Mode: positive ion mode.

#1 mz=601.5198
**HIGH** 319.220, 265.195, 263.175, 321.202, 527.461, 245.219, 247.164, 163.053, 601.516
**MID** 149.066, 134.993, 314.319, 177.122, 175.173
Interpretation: Ion formula probably C39H69O4+. A better scan would help confirm this. Much of the strong signal is not assigned to this ion. RT 15.9 min.

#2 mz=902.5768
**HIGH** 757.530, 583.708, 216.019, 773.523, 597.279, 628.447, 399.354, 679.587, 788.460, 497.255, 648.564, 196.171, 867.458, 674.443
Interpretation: Ion formula probably C47H85NO13P+. A better scan would help confirm this. RT 16.0 min.

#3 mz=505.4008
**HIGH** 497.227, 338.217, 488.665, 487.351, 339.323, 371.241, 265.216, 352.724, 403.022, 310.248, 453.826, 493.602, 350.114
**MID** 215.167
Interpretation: Ion formula probably C30H53N2O4+. A better scan would help confirm this. Much of the strong signal is not assigned to this ion. RT 15.7 min.

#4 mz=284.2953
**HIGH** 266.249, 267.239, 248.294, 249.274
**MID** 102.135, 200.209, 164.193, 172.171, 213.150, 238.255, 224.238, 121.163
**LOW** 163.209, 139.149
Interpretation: Ion formula probably C18H38NO+. Much of the strong signal is not assigned to this ion. RT 15.4 min.

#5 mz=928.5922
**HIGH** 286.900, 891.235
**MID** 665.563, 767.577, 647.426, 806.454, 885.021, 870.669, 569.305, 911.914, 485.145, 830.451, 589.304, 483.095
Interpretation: Ion formula probably C49H87NO13P+. Much of the strong signal is not assigned to this ion. RT 15.8 min.

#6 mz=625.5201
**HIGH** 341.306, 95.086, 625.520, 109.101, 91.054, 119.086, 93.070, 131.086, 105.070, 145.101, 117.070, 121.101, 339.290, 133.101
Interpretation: Ion formula probably C41H69O4+. RT 16.4 min.
Fragment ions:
m/z 625.520 precursor
m/z 341.306 C21H41O3+
m/z 339.290 C21H39O3+
m/z 145.101 C11H13+
m/z 133.101 C10H13+
m/z 131.086 C10H11+
m/z 121.101 C9H13+
m/z 119.086 C9H11+
m/z 117.070 C9H9+
m/z 109.101 C8H13+
m/z 105.070 C8H9+
m/z 95.086 C7H11+
m/z 93.070 C7H9+
m/z 91.054 C7H7+

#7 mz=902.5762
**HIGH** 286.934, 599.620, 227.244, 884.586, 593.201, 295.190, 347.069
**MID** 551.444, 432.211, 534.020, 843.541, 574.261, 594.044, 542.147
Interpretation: Ion formula probably C47H85NO13P+. Much of the strong signal is not assigned to this ion. RT 15.5 min.

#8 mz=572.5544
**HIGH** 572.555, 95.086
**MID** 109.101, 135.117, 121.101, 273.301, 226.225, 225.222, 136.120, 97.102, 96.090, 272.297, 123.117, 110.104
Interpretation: Fragments with one fitting formula: 135.117 C10H15+, 123.117 C9H15+, 121.101 C9H13+, 109.101 C8H13+, 97.102 C7H13+, 95.086 C7H11+. RT 16.2 min.

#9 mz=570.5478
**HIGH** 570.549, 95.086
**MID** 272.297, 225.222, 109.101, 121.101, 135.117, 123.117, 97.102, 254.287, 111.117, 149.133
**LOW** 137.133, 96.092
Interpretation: Ion formula probably C35H72NO4+. A better scan would help confirm this. RT 16.4 min.
Fragment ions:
m/z 570.549 precursor
m/z 225.222 C15H29O+
m/z 149.133 C11H17+
m/z 137.133 C10H17+
m/z 135.117 C10H15+
m/z 123.117 C9H15+
m/z 121.101 C9H13+
m/z 111.117 C8H15+
m/z 109.101 C8H13+
m/z 97.102 C7H13+
m/z 95.086 C7H11+

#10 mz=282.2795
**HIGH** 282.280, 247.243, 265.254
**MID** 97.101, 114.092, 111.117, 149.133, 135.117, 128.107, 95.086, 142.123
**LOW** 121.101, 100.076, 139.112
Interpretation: A weak lead: FA 18:1 amide, C18H35NO, [M+H]+. RT 16.4 min.
Fragment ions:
m/z 282.280 precursor
m/z 265.254 C18H33O+ loss of NH3
m/z 247.243 C18H31+ loss of H2O + NH3
m/z 149.133 C11H17+ loss of C7H19NO
m/z 142.123 C8H16NO+ loss of C10H20
m/z 139.112 C9H15O+ loss of C9H21N
m/z 135.117 C10H15+ loss of C8H21NO
m/z 128.107 C7H14NO+ loss of C11H22
m/z 121.101 C9H13+ loss of C9H23NO
m/z 114.092 C6H12NO+ loss of C12H24
m/z 111.117 C8H15+ loss of C10H21NO
m/z 100.076 C5H10NO+ loss of C13H26
m/z 97.101 C7H13+ loss of C11H23NO
m/z 95.086 C7H11+ loss of C11H25NO

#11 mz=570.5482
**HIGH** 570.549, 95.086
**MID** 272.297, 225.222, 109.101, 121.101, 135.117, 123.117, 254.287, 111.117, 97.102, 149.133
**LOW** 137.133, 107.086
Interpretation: Ion formula probably C35H72NO4+. A better scan would help confirm this. RT 16.5 min.
Fragment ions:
m/z 570.549 precursor
m/z 225.222 C15H29O+
m/z 149.133 C11H17+
m/z 137.133 C10H17+
m/z 135.117 C10H15+
m/z 123.117 C9H15+
m/z 121.101 C9H13+
m/z 111.117 C8H15+
m/z 109.101 C8H13+
m/z 107.086 C8H11+
m/z 97.102 C7H13+
m/z 95.086 C7H11+

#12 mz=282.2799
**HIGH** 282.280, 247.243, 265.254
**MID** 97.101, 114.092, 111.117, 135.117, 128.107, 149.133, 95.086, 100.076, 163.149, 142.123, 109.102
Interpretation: A weak lead: FA 18:1 amide, C18H35NO, [M+H]+. RT 16.9 min.
Fragment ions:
m/z 282.280 precursor
m/z 265.254 C18H33O+ loss of NH3
m/z 247.243 C18H31+ loss of H2O + NH3
m/z 149.133 C11H17+ loss of C7H19NO
m/z 142.123 C8H16NO+ loss of C10H20
m/z 135.117 C10H15+ loss of C8H21NO
m/z 128.107 C7H14NO+ loss of C11H22
m/z 114.092 C6H12NO+ loss of C12H24
m/z 111.117 C8H15+ loss of C10H21NO
m/z 109.102 C8H13+ loss of C10H23NO
m/z 100.076 C5H10NO+ loss of C13H26
m/z 97.101 C7H13+ loss of C11H23NO
m/z 95.086 C7H11+ loss of C11H25NO

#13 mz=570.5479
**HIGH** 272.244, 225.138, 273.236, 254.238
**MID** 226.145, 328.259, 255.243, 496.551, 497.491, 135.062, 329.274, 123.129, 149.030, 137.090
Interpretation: Ion formula probably C35H72NO4+. A better scan would help confirm this. Much of the strong signal is not assigned to this ion. RT 16.7 min.

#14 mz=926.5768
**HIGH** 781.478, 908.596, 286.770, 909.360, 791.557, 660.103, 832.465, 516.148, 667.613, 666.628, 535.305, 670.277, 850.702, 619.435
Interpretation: Ion formula probably C49H85NO13P+. RT 15.2 min.

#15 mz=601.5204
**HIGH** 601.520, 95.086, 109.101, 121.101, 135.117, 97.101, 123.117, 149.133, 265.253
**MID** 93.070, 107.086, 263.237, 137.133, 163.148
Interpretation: Ion C39H69O4+, likely [M+H-H2O]+ of C39H70O5; structure open. RT 16.0 min.
Fragment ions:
m/z 601.520 precursor
m/z 265.253 C18H33O+
m/z 263.237 C18H31O+
m/z 163.148 C12H19+
m/z 149.133 C11H17+
m/z 137.133 C10H17+
m/z 135.117 C10H15+
m/z 123.117 C9H15+
m/z 121.101 C9H13+
m/z 109.101 C8H13+
m/z 107.086 C8H11+
m/z 97.101 C7H13+
m/z 95.086 C7H11+
m/z 93.070 C7H9+

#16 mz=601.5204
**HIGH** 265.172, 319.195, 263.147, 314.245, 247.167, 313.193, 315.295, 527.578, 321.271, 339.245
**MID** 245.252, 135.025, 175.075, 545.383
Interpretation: Ion formula probably C39H69O4+. A better scan would help confirm this. Much of the strong signal is not assigned to this ion. RT 16.1 min.

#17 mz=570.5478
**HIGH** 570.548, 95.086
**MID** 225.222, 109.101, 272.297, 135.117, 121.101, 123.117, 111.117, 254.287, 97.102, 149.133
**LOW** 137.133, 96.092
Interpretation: Fragments with one fitting formula: 149.133 C11H17+, 137.133 C10H17+, 135.117 C10H15+, 123.117 C9H15+, 121.101 C9H13+, 111.117 C8H15+, 109.101 C8H13+, 97.102 C7H13+, 95.086 C7H11+. Formula candidates: C35H72NO4+, score 0.37. RT 16.9 min.

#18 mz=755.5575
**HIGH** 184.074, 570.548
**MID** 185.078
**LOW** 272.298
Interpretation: Formula candidates: C45H75N2O7+, score 0.32. RT 16.5 min.

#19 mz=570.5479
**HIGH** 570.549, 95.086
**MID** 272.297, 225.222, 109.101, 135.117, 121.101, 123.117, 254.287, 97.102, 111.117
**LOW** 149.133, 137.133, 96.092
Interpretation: Fragments with one fitting formula: 149.133 C11H17+, 137.133 C10H17+, 135.117 C10H15+, 123.117 C9H15+, 121.101 C9H13+, 111.117 C8H15+, 109.101 C8H13+, 97.102 C7H13+, 95.086 C7H11+. RT 16.1 min.

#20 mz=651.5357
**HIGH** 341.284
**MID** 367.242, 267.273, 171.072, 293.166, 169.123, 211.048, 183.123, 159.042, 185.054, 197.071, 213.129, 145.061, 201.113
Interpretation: Ion formula probably C43H71O4+. RT 17.2 min.
Fragment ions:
m/z 341.284 C24H37O+
m/z 213.129 C15H17O+
m/z 201.113 C10H17O4+
m/z 169.123 C10H17O2+

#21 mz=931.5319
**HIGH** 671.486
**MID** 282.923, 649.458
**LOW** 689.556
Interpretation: Ion C49H81NaO13P+, likely [M+Na]+ of C49H81O13P; structure open. A better scan would help confirm this. RT 15.1 min.
Fragment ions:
m/z 689.556 C39H77O9+
m/z 649.458 C36H67NaO6P+

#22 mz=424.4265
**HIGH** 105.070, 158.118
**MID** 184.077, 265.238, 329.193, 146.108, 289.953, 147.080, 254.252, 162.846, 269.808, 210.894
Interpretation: Fragments with one fitting formula: 158.118 C8H16NO2+, 105.070 C8H9+. RT 15.5 min.

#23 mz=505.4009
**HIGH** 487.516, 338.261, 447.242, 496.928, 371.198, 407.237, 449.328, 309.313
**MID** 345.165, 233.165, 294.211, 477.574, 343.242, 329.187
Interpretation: Ion formula probably C30H53N2O4+. A better scan would help confirm this. Much of the strong signal is not assigned to this ion. RT 16.0 min.

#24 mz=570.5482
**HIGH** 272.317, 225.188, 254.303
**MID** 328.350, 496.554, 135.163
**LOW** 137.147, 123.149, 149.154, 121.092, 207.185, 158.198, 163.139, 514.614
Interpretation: Ion formula probably C35H72NO4+. A better scan would help confirm this. Much of the strong signal is not assigned to this ion. RT 16.5 min.

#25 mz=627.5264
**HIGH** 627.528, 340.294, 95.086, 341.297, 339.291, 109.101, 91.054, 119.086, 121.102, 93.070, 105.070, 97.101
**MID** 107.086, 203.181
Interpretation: Fragments with one fitting formula: 121.102 C9H13+, 119.086 C9H11+, 109.101 C8H13+, 107.086 C8H11+, 105.070 C8H9+, 97.101 C7H13+, 95.086 C7H11+, 93.070 C7H9+, 91.054 C7H7+. Commonly read as 91.054 (benzyl or tropylium), though other structures fit. RT 15.7 min.

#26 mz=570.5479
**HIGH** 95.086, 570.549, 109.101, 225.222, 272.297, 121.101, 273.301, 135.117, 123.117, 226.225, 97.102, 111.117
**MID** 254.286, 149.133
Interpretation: Ion formula probably C35H72NO4+. A better scan would help confirm this. RT 16.7 min.
Fragment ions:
m/z 570.549 precursor
m/z 225.222 C15H29O+
m/z 149.133 C11H17+
m/z 135.117 C10H15+
m/z 123.117 C9H15+
m/z 121.101 C9H13+
m/z 111.117 C8H15+
m/z 109.101 C8H13+
m/z 97.102 C7H13+
m/z 95.086 C7H11+

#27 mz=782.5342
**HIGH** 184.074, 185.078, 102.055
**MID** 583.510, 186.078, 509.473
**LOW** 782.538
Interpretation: Ion formula probably C43H77NO9P+. RT 17.1 min.
Fragment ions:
m/z 782.538 precursor
m/z 583.510 C39H67O3+ loss of C4H10NO6P
m/z 509.473 C36H61O+
m/z 184.074 C5H15NO4P+
m/z 102.055 C4H8NO2+

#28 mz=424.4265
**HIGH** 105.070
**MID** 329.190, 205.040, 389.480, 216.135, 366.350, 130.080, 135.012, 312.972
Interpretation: Fragments with one fitting formula: 105.070 C8H9+. Formula candidates: C26H54N3O+, score 0.16. RT 15.3 min.

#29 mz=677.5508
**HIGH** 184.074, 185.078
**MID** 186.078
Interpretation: Reads as inorganic or metal-containing ion. A better scan would help confirm this. RT 16.6 min.

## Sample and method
Species: Homo sapiens
Instrument: LTQ Orbitrap Velos
Sample: strain: HEK293T-ACE2; material: cells; treatment: SARS-CoV-2 infection (USA-WA1/2020)
Data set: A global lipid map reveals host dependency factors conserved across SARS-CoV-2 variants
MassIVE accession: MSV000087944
